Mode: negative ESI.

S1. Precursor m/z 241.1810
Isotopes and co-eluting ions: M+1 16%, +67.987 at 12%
53.018   8; 59.014   98 [C2H3O2-]; 74.990   9; 87.008   7 [C3H3O3-]; 93.069   6; 115.040   65 [C5H7O3-]; 142.975   7; 149.009   30; 150.003   7; 161.867   6
223.028   76; 223.170   14 [C14H23O2-]; 224.027   8; 241.181   100 [C14H25O3- (precursor)]
ID: Composition C14H25O3-; not identified further. This scan alone may not settle the call. Confidence 0.91. Retention time: 72 s. Collision energy 35.

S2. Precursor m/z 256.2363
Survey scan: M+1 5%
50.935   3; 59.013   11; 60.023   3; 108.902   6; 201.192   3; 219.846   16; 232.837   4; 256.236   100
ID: Composition C16H31O2-; not identified further. What was isolated is the M+1 isotope of that ion. Retention time: 71 s. Collision energy 35.

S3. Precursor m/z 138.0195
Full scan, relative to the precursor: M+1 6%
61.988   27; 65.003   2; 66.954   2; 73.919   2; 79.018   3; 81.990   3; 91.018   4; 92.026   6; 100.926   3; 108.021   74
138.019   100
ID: Composition C6H4NO3-; not identified further. Retention time: 72 s. Collision energy 35.

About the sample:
Organism or sample type: Vibrio cholerae
MS platform: Thermo Fusion Orbitrap
Method: hilic neg
Material: bacterial cells
Strain: N16961 background
Title: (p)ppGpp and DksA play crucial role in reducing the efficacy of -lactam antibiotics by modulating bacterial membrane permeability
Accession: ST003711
